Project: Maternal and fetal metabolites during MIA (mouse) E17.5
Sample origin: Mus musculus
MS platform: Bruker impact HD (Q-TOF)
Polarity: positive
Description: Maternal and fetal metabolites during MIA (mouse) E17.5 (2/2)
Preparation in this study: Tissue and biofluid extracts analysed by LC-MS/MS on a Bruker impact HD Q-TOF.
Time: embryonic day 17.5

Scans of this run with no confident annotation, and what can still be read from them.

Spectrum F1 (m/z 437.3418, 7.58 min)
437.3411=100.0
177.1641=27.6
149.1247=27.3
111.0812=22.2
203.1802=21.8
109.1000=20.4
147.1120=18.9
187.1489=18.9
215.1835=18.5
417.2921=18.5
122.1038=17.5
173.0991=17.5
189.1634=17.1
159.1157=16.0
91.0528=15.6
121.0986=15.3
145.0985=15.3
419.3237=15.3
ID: Best ion formula, uncertain: C30H45O2+. Much of the strong signal is not assigned to this ion.

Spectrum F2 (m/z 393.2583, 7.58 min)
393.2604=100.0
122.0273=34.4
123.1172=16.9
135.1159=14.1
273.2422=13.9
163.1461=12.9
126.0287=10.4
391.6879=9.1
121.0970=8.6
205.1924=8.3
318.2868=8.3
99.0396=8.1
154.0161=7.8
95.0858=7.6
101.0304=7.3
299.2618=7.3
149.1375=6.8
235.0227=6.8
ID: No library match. No formula scored well. Small ions: 123.1172 C9H15+, 121.0970 C4H13N2O2+, 95.0858 C7H11+.

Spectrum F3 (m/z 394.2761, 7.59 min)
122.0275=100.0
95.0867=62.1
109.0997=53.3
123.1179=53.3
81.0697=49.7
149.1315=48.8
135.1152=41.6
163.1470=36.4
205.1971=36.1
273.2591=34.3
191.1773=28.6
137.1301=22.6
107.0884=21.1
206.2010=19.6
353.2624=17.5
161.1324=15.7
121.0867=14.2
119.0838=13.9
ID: Best ion formula, uncertain: C23H40NO2S+. This scan alone may not settle the call.

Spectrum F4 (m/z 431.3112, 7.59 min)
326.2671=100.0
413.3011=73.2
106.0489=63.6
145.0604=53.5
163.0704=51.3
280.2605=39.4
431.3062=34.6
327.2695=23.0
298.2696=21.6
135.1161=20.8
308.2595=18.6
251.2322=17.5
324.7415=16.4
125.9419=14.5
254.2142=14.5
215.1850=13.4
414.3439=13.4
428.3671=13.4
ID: Best ion formula, uncertain: C22H43N2O6+.

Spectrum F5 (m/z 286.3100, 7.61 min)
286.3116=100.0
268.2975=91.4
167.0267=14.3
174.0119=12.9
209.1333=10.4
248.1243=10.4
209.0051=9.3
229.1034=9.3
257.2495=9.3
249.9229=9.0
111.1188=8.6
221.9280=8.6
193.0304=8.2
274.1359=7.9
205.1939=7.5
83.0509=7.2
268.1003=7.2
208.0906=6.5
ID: Best ion formula, uncertain: C18H40NO+.

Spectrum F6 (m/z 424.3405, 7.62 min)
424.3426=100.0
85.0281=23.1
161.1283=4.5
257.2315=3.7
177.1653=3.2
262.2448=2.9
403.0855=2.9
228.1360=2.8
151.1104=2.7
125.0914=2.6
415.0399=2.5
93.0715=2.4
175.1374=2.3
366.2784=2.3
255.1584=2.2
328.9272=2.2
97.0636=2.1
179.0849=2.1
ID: Best ion formula, uncertain: C25H46NO4+. This scan alone may not settle the call.

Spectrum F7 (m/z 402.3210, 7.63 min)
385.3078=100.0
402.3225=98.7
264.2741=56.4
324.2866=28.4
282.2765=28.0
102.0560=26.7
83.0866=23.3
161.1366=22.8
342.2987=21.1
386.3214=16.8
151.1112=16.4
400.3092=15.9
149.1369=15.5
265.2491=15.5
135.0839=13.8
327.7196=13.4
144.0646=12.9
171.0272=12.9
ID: Best ion formula, uncertain: C22H44NO5+. This scan alone may not settle the call.

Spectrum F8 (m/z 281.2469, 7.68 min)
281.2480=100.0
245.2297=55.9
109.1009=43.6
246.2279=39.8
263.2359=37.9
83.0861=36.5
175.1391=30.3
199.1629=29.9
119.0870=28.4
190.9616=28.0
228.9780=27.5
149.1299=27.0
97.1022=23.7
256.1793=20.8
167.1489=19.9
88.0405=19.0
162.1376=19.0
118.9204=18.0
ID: Composition C18H33O2+; not identified further. Much of the strong signal is not assigned to this ion.

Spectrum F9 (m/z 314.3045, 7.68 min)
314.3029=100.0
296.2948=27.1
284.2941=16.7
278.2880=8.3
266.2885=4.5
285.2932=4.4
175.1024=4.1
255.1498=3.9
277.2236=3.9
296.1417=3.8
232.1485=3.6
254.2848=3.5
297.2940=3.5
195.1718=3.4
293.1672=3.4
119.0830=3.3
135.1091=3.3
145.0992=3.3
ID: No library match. No formula scored well. Neutral losses: H2O to 296.2948, CH2O to 284.2941.

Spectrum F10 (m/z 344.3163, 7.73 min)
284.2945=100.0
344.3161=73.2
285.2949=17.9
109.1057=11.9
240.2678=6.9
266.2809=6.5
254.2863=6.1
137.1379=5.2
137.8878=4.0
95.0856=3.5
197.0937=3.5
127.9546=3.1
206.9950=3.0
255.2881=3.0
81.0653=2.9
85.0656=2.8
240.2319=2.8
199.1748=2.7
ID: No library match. Tentative formulas, best first: C20H42NO3+, score 0.19. Neutral losses: C2H4O2 to 284.2945.

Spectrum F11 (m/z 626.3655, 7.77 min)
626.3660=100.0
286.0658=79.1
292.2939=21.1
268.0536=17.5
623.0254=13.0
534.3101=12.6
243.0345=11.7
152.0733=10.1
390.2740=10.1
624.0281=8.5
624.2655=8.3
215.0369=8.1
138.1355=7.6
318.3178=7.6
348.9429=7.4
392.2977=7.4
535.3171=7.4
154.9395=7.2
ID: Best ion formula, uncertain: C29H57NO11P+. Another ion of the same compound would help confirm this.

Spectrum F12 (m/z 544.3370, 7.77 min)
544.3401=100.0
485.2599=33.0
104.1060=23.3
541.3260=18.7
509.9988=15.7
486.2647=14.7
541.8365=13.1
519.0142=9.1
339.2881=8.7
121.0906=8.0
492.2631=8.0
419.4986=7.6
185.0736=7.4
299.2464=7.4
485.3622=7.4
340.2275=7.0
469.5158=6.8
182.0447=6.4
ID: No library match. No formula scored well.

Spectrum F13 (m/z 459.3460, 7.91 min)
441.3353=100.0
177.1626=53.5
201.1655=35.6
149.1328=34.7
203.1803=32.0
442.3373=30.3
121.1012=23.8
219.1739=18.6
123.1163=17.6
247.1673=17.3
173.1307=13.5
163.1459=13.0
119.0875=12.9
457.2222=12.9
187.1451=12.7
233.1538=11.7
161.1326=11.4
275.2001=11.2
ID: Composition C29H47O4+; not identified further. This scan alone may not settle the call.

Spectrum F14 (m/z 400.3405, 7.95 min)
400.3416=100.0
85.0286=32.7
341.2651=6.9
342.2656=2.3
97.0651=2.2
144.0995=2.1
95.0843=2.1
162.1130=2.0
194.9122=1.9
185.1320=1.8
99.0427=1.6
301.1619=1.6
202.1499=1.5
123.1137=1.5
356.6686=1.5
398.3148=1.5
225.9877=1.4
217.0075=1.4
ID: Best ion formula, uncertain: C23H46NO4+. Likely class: Fatty Acyls.
Peaks: m/z 400.3416 C23H46NO4+ precursor; m/z 185.1320 C14H17+; m/z 162.1130 C7H16NO3+; m/z 97.0651 C6H9O+; m/z 85.0286 C4H5O2+

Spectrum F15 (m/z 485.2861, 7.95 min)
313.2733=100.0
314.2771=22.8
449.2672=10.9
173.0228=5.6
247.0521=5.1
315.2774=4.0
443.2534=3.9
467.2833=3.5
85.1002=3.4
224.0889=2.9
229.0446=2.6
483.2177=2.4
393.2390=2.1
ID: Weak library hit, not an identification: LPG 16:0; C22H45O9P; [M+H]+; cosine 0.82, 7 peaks. No formula scored well.
